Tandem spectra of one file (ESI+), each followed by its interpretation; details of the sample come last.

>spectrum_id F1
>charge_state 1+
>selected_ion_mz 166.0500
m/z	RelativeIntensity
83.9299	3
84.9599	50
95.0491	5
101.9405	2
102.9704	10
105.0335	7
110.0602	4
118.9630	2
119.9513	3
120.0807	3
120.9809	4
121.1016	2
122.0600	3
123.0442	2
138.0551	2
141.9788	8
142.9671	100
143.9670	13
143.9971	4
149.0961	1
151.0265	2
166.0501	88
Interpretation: Tentative composition C8H8NO3+. Some main peaks are unassigned, so the spectrum may be mixed. Eluted at 0.1 min.

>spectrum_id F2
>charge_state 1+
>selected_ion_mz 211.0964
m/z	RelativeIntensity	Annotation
70.0655	2
71.0496	1
80.9482	2
84.9596	1
86.0966	2
95.0490	2
99.0441	7	C5H7O2+ (C6H8O2 lost)
105.0336	63	C7H5O+ (C4H10O3 lost)
106.0371	6
109.1014	2
125.0600	2
133.1015	3
137.0602	2
149.0599	100	C9H9O2+ (C2H6O2 lost)
150.0632	13
151.0753	2
164.0707	2
171.8656	2
175.1124	1
186.9659	2
192.1015	2
200.9184	2
Interpretation: [M+H]+ of C11H14O4; a weak lead is 2-(2-Hydroxyethoxy)ethyl benzoate, O=C(OCCOCCO)c1ccccc1 or something close to it. Class: Benzene and substituted derivatives. Confidence 0.52. Eluted at 0.1 min.
Possible structures for C11H14O4 [M+H]+ (probability): 2-(2-Hydroxyethoxy)ethyl benzoate, O=C(OCCOCCO)c1ccccc1 (0.44); something else (0.56)

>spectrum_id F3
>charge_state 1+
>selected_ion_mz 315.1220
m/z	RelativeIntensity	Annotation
105.0336	20	C7H5O+ benzoyl
149.0599	100	C9H9O2+ (C9H10O3 lost)
150.0633	11
Interpretation: Likely Diethylene glycol dibenzoate, O=C(OCCOCCOC(=O)c1ccccc1)c1ccccc1 (C18H18O5, [M+H]+). Confidence 0.84. Eluted at 0.1 min.
Possible structures for C18H18O5 [M+H]+ (probability): Diethylene glycol dibenzoate, O=C(OCCOCCOC(=O)c1ccccc1)c1ccccc1 (0.84); something else (0.16)

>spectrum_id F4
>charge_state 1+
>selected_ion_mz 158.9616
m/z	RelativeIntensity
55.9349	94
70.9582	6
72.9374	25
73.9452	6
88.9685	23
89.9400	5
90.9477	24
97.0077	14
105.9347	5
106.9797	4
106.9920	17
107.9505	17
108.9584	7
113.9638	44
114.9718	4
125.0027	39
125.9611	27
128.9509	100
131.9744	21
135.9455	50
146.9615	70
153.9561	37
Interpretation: Reads as inorganic or metal-containing ion. Confidence 0.80. Eluted at 0.1 min.

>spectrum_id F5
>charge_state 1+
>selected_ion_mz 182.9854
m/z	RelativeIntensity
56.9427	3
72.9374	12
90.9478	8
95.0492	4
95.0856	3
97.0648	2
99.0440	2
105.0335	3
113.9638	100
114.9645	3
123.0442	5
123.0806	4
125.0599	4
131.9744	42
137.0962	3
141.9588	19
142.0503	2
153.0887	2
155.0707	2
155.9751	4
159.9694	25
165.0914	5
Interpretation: Reads as inorganic or metal-containing ion. Confidence 0.80. Eluted at 0.1 min.

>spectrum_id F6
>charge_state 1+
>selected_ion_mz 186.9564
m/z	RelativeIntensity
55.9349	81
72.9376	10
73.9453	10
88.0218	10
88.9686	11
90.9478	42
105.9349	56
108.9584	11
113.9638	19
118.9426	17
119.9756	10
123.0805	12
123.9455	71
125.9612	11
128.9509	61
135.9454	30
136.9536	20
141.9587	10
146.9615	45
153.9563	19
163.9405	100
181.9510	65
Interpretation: Reads as inorganic or metal-containing ion. Confidence 0.80. Eluted at 0.1 min.

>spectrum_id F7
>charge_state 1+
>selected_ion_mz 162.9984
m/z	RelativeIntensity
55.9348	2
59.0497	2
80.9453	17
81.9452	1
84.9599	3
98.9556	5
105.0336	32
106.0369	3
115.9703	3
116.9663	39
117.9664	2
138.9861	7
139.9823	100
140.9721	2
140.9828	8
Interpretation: Reads as inorganic or metal-containing ion. Confidence 0.80. Eluted at 0.1 min.

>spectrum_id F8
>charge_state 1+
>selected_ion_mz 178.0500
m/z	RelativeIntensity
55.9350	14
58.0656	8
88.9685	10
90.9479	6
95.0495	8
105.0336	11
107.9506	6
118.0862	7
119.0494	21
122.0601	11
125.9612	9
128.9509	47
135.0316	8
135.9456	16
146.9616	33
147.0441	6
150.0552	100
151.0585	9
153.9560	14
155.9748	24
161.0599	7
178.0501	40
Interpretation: Tentative composition C9H8NO3+. Eluted at 0.1 min.

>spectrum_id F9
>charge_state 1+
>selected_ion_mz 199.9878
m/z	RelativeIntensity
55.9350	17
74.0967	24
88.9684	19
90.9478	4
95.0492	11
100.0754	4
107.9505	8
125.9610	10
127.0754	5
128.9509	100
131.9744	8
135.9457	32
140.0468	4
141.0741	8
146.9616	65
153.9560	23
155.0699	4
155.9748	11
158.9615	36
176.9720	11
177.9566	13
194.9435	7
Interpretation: Reads as inorganic or metal-containing ion. Confidence 0.80. Eluted at 0.1 min.

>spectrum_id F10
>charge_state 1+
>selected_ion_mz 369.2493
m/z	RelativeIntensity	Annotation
59.0497	30	C3H7O+
60.9999	5
69.0338	10	C4H5O+
71.0495	14	C4H7O+
81.0700	12	C6H9+
83.0493	100	C5H7O+
87.0442	26	C4H7O2+
99.0443	9	C5H7O2+
101.0600	13	C5H9O2+
127.0755	41	C7H11O2+
141.0914	12	C8H13O2+
159.1015	8	C8H15O3+
193.8825	6
195.7650	6
292.7202	7
Interpretation: Tentative composition C17H37O8+. Confidence 0.58. Eluted at 0.1 min.
Possible structures for C17H36O8 [M+H]+ (probability): OCCCOCC(COCCCO)(COCCCO)COCCCO (0.13); pentaerythritol propoxylate (5/4 PO/OH), CC(O)COCC(COCC(C)O)(COCC(C)O)COCC(C)O (0.13); something else (0.74)

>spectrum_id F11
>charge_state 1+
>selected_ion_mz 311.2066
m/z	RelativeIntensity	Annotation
57.0341	5	C3H5O+
57.0705	6	C4H9+
59.0497	28	C3H7O+
71.0496	27	C4H7O+
83.0494	100	C5H7O+
85.0651	6	C5H9O+
87.0441	18	C4H7O2+
89.0595	4
99.0444	5	C5H7O2+
101.0598	17	C5H9O2+
127.0755	20	C7H11O2+ (C7H20O5 lost)
141.0914	19	C8H13O2+ (C6H18O5 lost)
159.1012	7	C8H15O3+ (C6H16O4 lost)
267.1824	5
282.6914	4
Interpretation: Tentative composition C14H31O7+. Confidence 0.64. Eluted at 0.1 min.
Possible structures for C14H30O7 [M+H]+ (probability): CC(O)COCC(CO)(COCC(C)O)COCC(C)O (0.15); something else (0.85)

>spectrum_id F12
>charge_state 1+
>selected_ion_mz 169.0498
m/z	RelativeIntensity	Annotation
67.0546	7	C5H7+ (C3H2O4 lost)
81.0337	7	C5H5O+ (C3H4O3 lost)
81.0702	19	C6H9+ (C2O4 lost)
84.9601	11
95.0854	12
109.0286	33	C6H5O2+ (C2H4O2 lost)
109.0647	13
110.0603	18
111.0443	22	C6H7O2+ (C2H2O2 lost)
116.9664	20
123.0442	11	C7H7O2+ (CH2O2 lost)
123.0807	17
125.0597	14	C7H9O2+ (CO2 lost)
126.0312	21	C6H6O3+•
128.9713	7
139.9825	12
140.0706	14
141.0548	100	C7H9O3+ (CO lost)
142.0585	8
146.9822	12
151.0756	8
169.0498	63	precursor
Interpretation: Ion C8H9O4+, likely [M+H]+ of C8H8O4; structure open. Confidence 0.83. Eluted at 0.1 min.

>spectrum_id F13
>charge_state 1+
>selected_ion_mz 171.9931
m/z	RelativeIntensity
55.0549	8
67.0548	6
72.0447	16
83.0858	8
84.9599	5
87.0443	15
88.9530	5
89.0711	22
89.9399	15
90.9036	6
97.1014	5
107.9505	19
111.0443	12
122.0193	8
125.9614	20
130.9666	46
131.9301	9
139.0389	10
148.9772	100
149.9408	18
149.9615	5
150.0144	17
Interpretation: Reads as inorganic or metal-containing ion. Confidence 0.80. Eluted at 0.1 min.

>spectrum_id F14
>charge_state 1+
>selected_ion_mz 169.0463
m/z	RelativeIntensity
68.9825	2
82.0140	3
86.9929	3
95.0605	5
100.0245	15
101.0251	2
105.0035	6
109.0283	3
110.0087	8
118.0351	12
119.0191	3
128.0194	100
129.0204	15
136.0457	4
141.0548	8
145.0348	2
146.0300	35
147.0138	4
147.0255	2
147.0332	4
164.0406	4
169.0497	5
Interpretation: Likely magnesium adduct ion: MgC5H9N2O3+. A better scan would help confirm this. Confidence 0.91. Eluted at 0.2 min.

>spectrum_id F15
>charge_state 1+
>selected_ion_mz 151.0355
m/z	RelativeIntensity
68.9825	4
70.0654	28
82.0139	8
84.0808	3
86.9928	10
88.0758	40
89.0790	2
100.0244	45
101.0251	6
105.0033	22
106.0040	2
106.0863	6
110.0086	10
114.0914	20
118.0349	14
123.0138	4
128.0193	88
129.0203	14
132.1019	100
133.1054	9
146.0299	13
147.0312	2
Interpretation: Likely magnesium adduct ion: MgC5H7N2O2+. A better scan would help confirm this. Confidence 0.77. Eluted at 0.2 min.

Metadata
Species: Homo sapiens
Instrument: Q Exactive
This injection: method: C18 reverse phase, positive ESI, Q Exactive; time: day 6; material: arm skin swab; extract: ethanol-water (9:1)
